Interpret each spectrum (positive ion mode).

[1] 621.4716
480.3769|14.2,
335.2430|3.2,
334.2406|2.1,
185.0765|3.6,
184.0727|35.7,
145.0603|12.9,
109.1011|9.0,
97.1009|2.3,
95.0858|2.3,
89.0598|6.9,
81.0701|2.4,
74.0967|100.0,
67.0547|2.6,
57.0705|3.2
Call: Fragments with one fitting formula: 145.0603 C5H9N2O3+, 109.1011 C8H13+, 89.0598 C4H9O2+, 74.0967 C4H12N+. No formula scored well. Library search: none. It comes off at 22.8 min.

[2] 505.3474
505.3514|100.0 <C28H50NaO6+ precursor>,
349.1615|11.2 <C17H26NaO6+>,
348.1576|3.1,
311.2573|14.7 <C19H35O3+>,
311.1491|1.9,
299.1828|12.7 <C14H28NaO5+>,
261.8086|2.0,
251.1242|14.3 <C12H20NaO4+>,
195.0984|30.8 <C9H16NaO3+>,
160.1291|1.5,
135.1169|1.5 <C10H15+>,
97.8752|1.7,
80.9925|1.7
Call: C28H50NaO6+; most likely C28H50O6 as [M+Na]+. No structure assigned. Estimated probability 0.80. It comes off at 22.8 min.

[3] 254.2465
254.2467|100.0 <C16H32NO+ precursor>,
237.2205|32.8 <C16H29O+ (NH3 lost)>,
219.2098|57.4 <C16H27+ (H2O + NH3 lost)>,
149.1318|24.7,
135.1162|30.0 <C10H15+>,
114.0912|27.1 <C6H12NO+>,
109.1011|19.3 <C8H13+>,
100.0756|23.1 <C5H10NO+>,
97.1012|50.0 <C7H13+>,
95.0856|27.7 <C7H11+>,
83.0857|59.3 <C6H11+>,
81.0702|28.8 <C6H9+>,
69.0702|37.7 <C5H9+>,
57.0704|25.3 <C4H9+>
Call: C16H32NO+; most likely C16H31NO as [M+H]+. No structure assigned. Estimated probability 0.75. It comes off at 22.8 min.

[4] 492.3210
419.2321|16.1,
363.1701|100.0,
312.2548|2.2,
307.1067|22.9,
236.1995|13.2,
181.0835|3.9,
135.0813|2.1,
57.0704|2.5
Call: Composition C28H47NO4P+; not identified further. This ion alone may not settle the call. It comes off at 22.8 min.

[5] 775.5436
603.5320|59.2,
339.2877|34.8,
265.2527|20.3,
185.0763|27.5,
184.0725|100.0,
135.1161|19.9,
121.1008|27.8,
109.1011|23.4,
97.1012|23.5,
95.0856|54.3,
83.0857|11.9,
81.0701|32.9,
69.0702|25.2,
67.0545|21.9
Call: Fragments with one fitting formula: 135.1161 C10H15+, 121.1008 C9H13+, 109.1011 C8H13+, 97.1012 C7H13+, 95.0856 C7H11+, 83.0857 C6H11+, 81.0701 C6H9+, 69.0702 C5H9+, 67.0545 C5H7+. No formula scored well. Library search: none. It comes off at 22.8 min.

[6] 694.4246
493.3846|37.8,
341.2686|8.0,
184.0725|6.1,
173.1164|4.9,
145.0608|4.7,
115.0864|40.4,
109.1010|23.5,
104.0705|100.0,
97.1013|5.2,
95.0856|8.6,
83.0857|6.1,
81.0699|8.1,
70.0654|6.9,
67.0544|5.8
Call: Fragments with one fitting formula: 115.0864 C5H11N2O+, 109.1010 C8H13+, 104.0705 C4H10NO2+, 97.1013 C7H13+, 95.0856 C7H11+, 83.0857 C6H11+, 81.0699 C6H9+, 70.0654 C4H8N+, 67.0544 C5H7+. No formula scored well. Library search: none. It comes off at 22.8 min.

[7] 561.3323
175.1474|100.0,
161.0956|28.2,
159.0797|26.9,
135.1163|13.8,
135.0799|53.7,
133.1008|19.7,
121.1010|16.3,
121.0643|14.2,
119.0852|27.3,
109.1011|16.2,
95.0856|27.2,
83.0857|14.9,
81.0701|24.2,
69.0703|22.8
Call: Tentative formulas, best first: C31H49N2O5S+ 0.76. Under C31H49N2O5S+: fragments: 175.1474 C13H19+, 161.0956 C11H13O+, 159.0797 C11H11O+, 135.1163 C10H15+, 135.0799 C9H11O+, 133.1008 C10H13+, 121.1010 C9H13+, 121.0643 C8H9O+, 119.0852 C9H11+, 109.1011 C8H13+, 95.0856 C7H11+, 83.0857 C6H11+, 81.0701 C6H9+, 69.0703 C5H9+. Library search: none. It comes off at 22.8 min.

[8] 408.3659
408.3605|7.4,
254.8315|5.0,
230.8266|5.1,
195.1215|22.6 <C8H19O5+>,
177.1109|6.3,
133.0853|39.0,
89.0598|100.0,
85.1013|11.1 <C6H13+>,
71.0860|18.9 <C5H11+>,
67.9112|6.7,
57.0704|23.1 <C4H9+>,
53.9491|6.0
Call: Tentatively 2-[2-[2-(2-tetradecoxyethoxy)ethoxy]ethoxy]ethanol, CCCCCCCCCCCCCCOCCOCCOCCOCCO or a related isomer (C22H46O5, [M+NH4]+). Likely class: Organooxygen compounds. Estimated probability 0.51. It comes off at 22.8 min.
Chance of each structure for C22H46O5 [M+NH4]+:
  2-[2-[2-(2-tetradecoxyethoxy)ethoxy]ethoxy]ethanol, CCCCCCCCCCCCCCOCCOCCOCCOCCO: 37%
  other: 63%

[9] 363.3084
307.1078|35.8,
251.0457|76.5,
195.1223|6.4 <C8H19O5+>,
177.1120|3.3,
151.0962|4.3 <C6H15O4+>,
133.0854|31.4,
107.0702|4.3 <C4H11O3+>,
97.1010|2.9,
89.0598|100.0,
85.1014|20.1 <C6H13+>,
73.0652|3.4,
71.0859|26.1 <C5H11+>,
66.9854|3.6,
57.0704|44.4 <C4H9+>
Call: Likely 3,6,9,12-Tetraoxatetracosan-1-ol, CCCCCCCCCCCCOCCOCCOCCOCCO or a close isomer (C20H42O5, [M+H]+). Estimated probability 0.86. It comes off at 22.8 min.
Chance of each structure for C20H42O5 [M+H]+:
  3,6,9,12-Tetraoxatetracosan-1-ol, CCCCCCCCCCCCOCCOCCOCCOCCO: 86%
  other: 14%

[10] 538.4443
497.2773|14.0,
298.2359|32.1,
223.2047|25.4 <C15H27O+>,
205.1943|15.9 <C15H25+>,
135.1160|12.7 <C10H15+>,
123.1167|11.1 <C9H15+>,
121.1008|12.8 <C9H13+>,
109.1011|12.4 <C8H13+>,
97.1012|11.3 <C7H13+>,
95.0855|12.9 <C7H11+>,
83.0857|14.4 <C6H11+>,
81.0701|12.6 <C6H9+>,
76.0396|100.0 <C2H6NO2+>,
69.0703|10.7 <C5H9+>
Call: Tentatively CCCCCC=CCCCCCCCC(=O)OC(CCCCCCC)CCCCCCC(=O)NCC(=O)O or a related isomer (C32H59NO5, [M+H]+). Estimated probability 0.51. It comes off at 22.8 min.

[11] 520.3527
451.3401|10.2,
419.2344|17.8 <C24H36O4P+>,
363.1706|100.0 <C20H28O4P+>,
311.2562|6.7,
307.1085|21.7 <C16H20O4P+>,
299.0606|6.3,
237.2209|6.8 <C16H29O+>,
223.2049|22.2 <C15H27O+>,
215.1261|3.4,
123.1165|3.0,
95.0855|5.7 <C7H11+>,
83.0858|6.8 <C6H11+>,
81.0700|2.6,
69.0700|2.5
Call: [M+NH4]+ of C30H47O4P; best candidate, uncertain: bis(2,4-ditert-butylphenyl) ethyl phosphate, CCOP(=O)(Oc1ccc(C(C)(C)C)cc1C(C)(C)C)Oc1ccc(C(C)(C)C)cc1C(C)(C)C. A better scan would help confirm this. Estimated probability 0.56. It comes off at 22.9 min.
Chance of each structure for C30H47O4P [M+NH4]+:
  bis(2,4-ditert-butylphenyl) ethyl phosphate, CCOP(=O)(Oc1ccc(C(C)(C)C)cc1C(C)(C)C)Oc1ccc(C(C)(C)C)cc1C(C)(C)C: 56%
  other: 44%

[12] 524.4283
221.1892|22.8 <C15H25O+>,
203.1777|40.3,
123.1163|37.2 <C9H15+>,
111.1166|19.6 <C8H15+>,
109.1010|55.2 <C8H13+>,
97.1013|19.3 <C7H13+>,
95.0855|59.1 <C7H11+>,
83.0857|29.6 <C6H11+>,
81.0700|46.9 <C6H9+>,
76.0396|100.0 <C2H6NO2+>,
71.0859|29.3 <C5H11+>,
69.0703|24.4 <C5H9+>,
67.0546|19.6 <C5H7+>,
57.0704|40.5 <C4H9+>
Call: C31H58NO5+; most likely C31H57NO5 as [M+H]+. No structure assigned. Likely class: Carboxylic acids and derivatives. Estimated probability 0.93. It comes off at 22.9 min.
Chance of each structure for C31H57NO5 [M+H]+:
  CCCCC=CCCCCCCCC(=O)OC(CCCCCCC)CCCCCCC(=O)NCC(=O)O: 22%
  CCCCCC=CCCCCCCCC(=O)OC(CCCCCC)CCCCCCC(=O)NCC(=O)O: 9%
  2-[8-[(Z)-tridec-9-enoyl]oxyhexadecanoylamino]acetic acid, CCCC=CCCCCCCCC(=O)OC(CCCCCCCC)CCCCCCC(=O)NCC(=O)O: 4%
  other: 65%

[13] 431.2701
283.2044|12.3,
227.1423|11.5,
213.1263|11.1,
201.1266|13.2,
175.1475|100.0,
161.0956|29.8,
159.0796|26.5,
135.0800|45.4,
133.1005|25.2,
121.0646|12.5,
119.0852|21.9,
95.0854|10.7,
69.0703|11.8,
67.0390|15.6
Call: Fragments with one fitting formula: 135.0800 C9H11O+, 133.1005 C10H13+, 121.0646 C8H9O+, 119.0852 C9H11+, 95.0854 C7H11+, 69.0703 C5H9+. No formula scored well. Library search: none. It comes off at 22.9 min.

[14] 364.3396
309.8316|6.3,
308.1113|38.6,
252.0493|65.9,
251.0453|45.9,
151.0960|9.2 <C6H15O4+>,
134.0890|8.1,
133.0853|12.8,
90.0634|13.1,
89.0598|100.0,
85.1014|10.5 <C6H13+>,
71.0860|26.8 <C5H11+>,
70.0450|6.3,
58.0737|13.0,
57.0704|39.0 <C4H9+>
Call: Best ion formula, uncertain: C20H46NO4+. Estimated probability 0.64. It comes off at 22.9 min.
Chance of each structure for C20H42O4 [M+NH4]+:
  2-[2-(2-tetradecoxyethoxy)ethoxy]ethanol, CCCCCCCCCCCCCCOCCOCCOCCO: 47%
  other: 53%

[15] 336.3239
319.2991|27.8 <C22H39O+ (NH3 lost)>,
301.2875|20.9 <C22H37+ (H2O + NH3 lost)>,
151.0960|44.0,
133.0855|27.2,
109.1010|29.7 <C8H13+>,
97.1012|27.5 <C7H13+>,
95.0856|41.0 <C7H11+>,
89.0599|100.0,
85.1014|22.3 <C6H13+>,
83.0858|30.2 <C6H11+>,
81.0700|33.6 <C6H9+>,
71.0859|31.6 <C5H11+>,
69.0703|29.2 <C5H9+>,
57.0705|39.5 <C4H9+>
Call: Best ion formula, uncertain: C22H42NO+. May be an in-source fragment. Estimated probability 0.62. It comes off at 22.9 min.

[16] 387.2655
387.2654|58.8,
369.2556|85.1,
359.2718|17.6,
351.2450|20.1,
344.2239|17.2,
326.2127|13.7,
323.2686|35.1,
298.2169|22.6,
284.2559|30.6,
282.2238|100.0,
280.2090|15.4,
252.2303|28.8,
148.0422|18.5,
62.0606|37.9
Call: Neutral losses: H2O to 369.2556, CO to 359.2718, 2 H2O to 351.2450. Tentative formulas, best first: C20H39N2O3S+ 0.86. Top candidate: [M+H]+ of C20H38N2O3S. Under C20H39N2O3S+: fragment formulas: 369.2556 C20H37N2O2S+, 359.2718 C19H39N2O2S+, 351.2450 C20H35N2OS+, 344.2239 C18H34NO3S+, 323.2686 C19H35N2O2+, 282.2238 C17H32NS+, 280.2090 C17H30NS+, 148.0422 C5H10NO2S+, 62.0606 C2H8NO+. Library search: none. It comes off at 22.9 min.

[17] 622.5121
481.3838|5.2,
418.3652|2.3,
323.2321|7.5 <C18H31N2O3+>,
306.2047|2.2,
305.2197|5.3,
184.0727|22.5 <C9H12O4+•>,
171.1484|100.0 <C9H19N2O+>,
154.1219|72.0 <C9H16NO+>,
145.0601|4.2 <C5H9N2O3+>,
109.1008|7.1 <C8H13+>,
95.0854|5.0 <C7H11+>,
74.0968|12.8 <C4H12N+>
Call: C36H68N3O5+; most likely C36H67N3O5 as [M+H]+. No structure assigned. This ion alone may not settle the call. Estimated probability 0.82. It comes off at 22.9 min.

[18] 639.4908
583.4231|23.5,
278.2473|37.7 <C18H32NO+>,
268.2620|27.4,
266.2462|24.4,
249.2203|23.4 <C17H29O+>,
237.2199|32.2,
147.0758|25.5 <C5H11N2O3+>,
145.0601|100.0 <C5H9N2O3+>,
130.0493|93.7 <C5H8NO3+>,
129.0656|47.6 <C5H9N2O2+>,
106.0496|49.9 <C3H8NO3+>,
95.0855|19.7 <C7H11+>,
84.0445|36.6 <C4H6NO+>,
83.0856|19.9 <C6H11+>
Call: C36H67N2O7+; most likely C36H66N2O7 as [M+H]+. No structure assigned. A better scan would help confirm this. Estimated probability 0.93. It comes off at 22.9 min.
Chance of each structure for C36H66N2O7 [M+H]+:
  CC(C)CCCCCCCC=CCCC(=O)OC(CCCCCCCCCCC(C)C)CC(=O)NCC(=O)NC(CO)C(=O)O: 17%
  CCCCCC=CCCCCCCCC(=O)OC(CCCCCCCC)CCCCCCC(=O)NCC(=O)NC(CO)C(=O)O: 11%
  other: 72%

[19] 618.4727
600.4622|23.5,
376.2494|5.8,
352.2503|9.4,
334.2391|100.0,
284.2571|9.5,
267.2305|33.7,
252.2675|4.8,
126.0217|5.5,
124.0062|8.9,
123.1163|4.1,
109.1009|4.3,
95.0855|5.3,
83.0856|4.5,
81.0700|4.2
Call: Composition C34H68NO6S+; not identified further. It comes off at 22.9 min.

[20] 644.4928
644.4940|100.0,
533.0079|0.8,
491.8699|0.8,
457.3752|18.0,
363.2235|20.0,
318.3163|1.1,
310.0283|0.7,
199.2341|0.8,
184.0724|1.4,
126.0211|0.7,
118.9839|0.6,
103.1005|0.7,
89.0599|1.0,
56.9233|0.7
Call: C36H67N3NaO5+; most likely C36H67N3O5 as [M+Na]+. No structure assigned. It comes off at 22.9 min.

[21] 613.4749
501.3459|26.3,
385.2680|14.7 <C20H37N2O5+>,
367.2568|22.0,
298.2363|13.4 <C17H32NO3+>,
280.2265|27.2 <C17H30NO2+>,
252.2310|36.4 <C16H30NO+>,
238.2150|12.2,
237.2206|9.7 <C16H29O+>,
223.2047|95.6 <C15H27O+>,
209.1894|24.0 <C14H25O+>,
145.0601|100.0 <C5H9N2O3+>,
106.0497|58.5 <C3H8NO3+>,
97.1011|12.8 <C7H13+>,
60.0448|18.4 <C2H6NO+>
Call: C34H65N2O7+; most likely C34H64N2O7 as [M+H]+. No structure assigned. Estimated probability 0.99. It comes off at 22.9 min.
Chance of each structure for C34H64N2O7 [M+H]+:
  CCCCCCCCCCCCCC(=O)OC(CCCCCCC)CCCCCCC(=O)NCC(=O)NC(CO)C(=O)O: 7%
  CCCCCCCCCCCCC(=O)OC(CCCCCCCC)CCCCCCC(=O)NCC(=O)NC(CO)C(=O)O: 3%
  CC(C)CCCCCCCCCCC(=O)OC(CCCCCCCCCC(C)C)CC(=O)NCC(=O)NC(CO)C(=O)O (in silico): 3%
  other: 87%

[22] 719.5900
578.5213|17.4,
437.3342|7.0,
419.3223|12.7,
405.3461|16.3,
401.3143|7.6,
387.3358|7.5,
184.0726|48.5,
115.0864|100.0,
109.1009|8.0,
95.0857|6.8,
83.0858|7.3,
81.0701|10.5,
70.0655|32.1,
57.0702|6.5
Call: Fragments with one fitting formula: 115.0864 C5H11N2O+, 109.1009 C8H13+, 95.0857 C7H11+, 83.0858 C6H11+, 81.0701 C6H9+, 70.0655 C4H8N+, 57.0702 C4H9+. No formula scored well. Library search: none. It comes off at 23.0 min.

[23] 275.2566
130.0865|2.9,
107.0702|56.6 <C4H11O3+>,
99.1173|2.2,
89.0598|100.0,
85.1013|57.4 <C6H13+>,
71.0858|77.6 <C5H11+>,
59.0496|3.6,
57.0704|87.1 <C4H9+>
Call: Likely 2-(2-dodecoxyethoxy)ethanol, CCCCCCCCCCCCOCCOCCO or a close isomer (C16H34O3, [M+H]+). Likely class: Organooxygen compounds. Estimated probability 0.77. It comes off at 23.0 min.
Chance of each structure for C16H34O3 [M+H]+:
  2-(2-dodecoxyethoxy)ethanol, CCCCCCCCCCCCOCCOCCO: 77%
  other: 23%

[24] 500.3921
465.3546|34.0,
444.2730|12.1,
311.2567|100.0 <C19H35O3+>,
276.0646|4.9,
275.0605|14.5,
229.1422|67.3 <C12H21O4+>,
173.1163|35.8 <C9H17O3+>,
155.1060|15.8 <C9H15O2+>,
135.1164|4.8 <C10H15+>,
109.1011|39.1 <C8H13+>,
95.0854|5.2 <C7H11+>,
83.0857|5.6 <C6H11+>,
74.0965|5.3,
67.0546|6.9 <C5H7+>
Call: C28H54NO6+; most likely C28H50O6 as [M+NH4]+. No structure assigned. Estimated probability 0.96. It comes off at 23.0 min.

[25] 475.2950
363.1702|100.0 <C20H28O4P+>,
307.1079|90.3 <C16H20O4P+>,
251.0454|21.7,
57.0704|8.0 <C4H9+>
Call: [M+H]+ of C28H43O4P; best candidate, uncertain: bis(2,4-ditert-butylphenyl) hydrogen phosphate, CC(C)(C)c1ccc(OP(=O)(O)Oc2ccc(C(C)(C)C)cc2C(C)(C)C)c(C(C)(C)C)c1. Estimated probability 0.59. It comes off at 23.0 min.
Chance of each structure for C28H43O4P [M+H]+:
  bis(2,4-ditert-butylphenyl) hydrogen phosphate, CC(C)(C)c1ccc(OP(=O)(O)Oc2ccc(C(C)(C)C)cc2C(C)(C)C)c(C(C)(C)C)c1: 59%
  other: 41%

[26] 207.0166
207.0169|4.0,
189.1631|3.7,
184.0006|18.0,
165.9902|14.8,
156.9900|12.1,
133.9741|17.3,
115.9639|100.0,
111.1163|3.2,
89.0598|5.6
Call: Likely inorganic or metal-containing ion. Estimated probability 0.80. It comes off at 23.0 min.

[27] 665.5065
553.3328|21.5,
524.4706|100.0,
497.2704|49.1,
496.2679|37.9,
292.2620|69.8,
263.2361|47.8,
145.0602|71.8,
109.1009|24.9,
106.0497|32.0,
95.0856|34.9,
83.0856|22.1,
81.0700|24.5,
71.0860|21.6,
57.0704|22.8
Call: Fragments with one fitting formula: 145.0602 C5H9N2O3+, 109.1009 C8H13+, 106.0497 C3H8NO3+, 95.0856 C7H11+, 83.0856 C6H11+, 81.0700 C6H9+, 71.0860 C5H11+, 57.0704 C4H9+. No formula scored well. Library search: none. It comes off at 23.1 min.

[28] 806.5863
605.5479|56.3 <C39H73O4+>,
293.2104|5.6 <C18H29O3+>,
265.2510|6.7,
109.1009|12.7 <C8H13+>,
104.0705|100.0 <C4H10NO2+>,
97.1013|10.0 <C7H13+>,
95.0856|20.2 <C7H11+>,
85.1014|7.5 <C6H13+>,
83.0857|11.6 <C6H11+>,
81.0701|12.0 <C6H9+>,
71.0859|10.4 <C5H11+>,
69.0703|7.0 <C5H9+>,
57.0704|10.9 <C4H9+>,
56.0500|12.1 <C3H6N+>
Call: A weak lead: PS 37:0, C43H84NO10P, [M+H]+. Estimated probability 0.54. It comes off at 23.1 min.

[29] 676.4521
535.4702|98.4 <C34H63O4+>,
237.2203|11.9 <C16H29O+>,
225.2202|9.7 <C15H29O+>,
184.0726|100.0 <C5H15NO4P+>,
123.1164|12.5 <C9H15+>,
121.1009|9.5 <C9H13+>,
109.1010|15.6 <C8H13+>,
97.1012|13.0 <C7H13+>,
95.0856|25.6 <C7H11+>,
83.0857|15.7 <C6H11+>,
81.0701|21.2 <C6H9+>,
71.0860|14.7 <C5H11+>,
69.0703|14.5 <C5H9+>,
57.0704|16.4 <C4H9+>
Call: Best ion formula, uncertain: C35H67NO9P+. This ion alone may not settle the call. Estimated probability 0.70. It comes off at 23.1 min.

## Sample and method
Source: Polaribacter dokdonensis
Acquired on: Q Exactive Plus
Preparation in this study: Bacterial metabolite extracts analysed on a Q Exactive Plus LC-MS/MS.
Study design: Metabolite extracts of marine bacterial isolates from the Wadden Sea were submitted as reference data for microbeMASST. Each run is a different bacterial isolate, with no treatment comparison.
Material: bacterial metabolite extract
Setting: Wadden Sea isolate
Title: microbeMASST submission MPI Bremen
Accession: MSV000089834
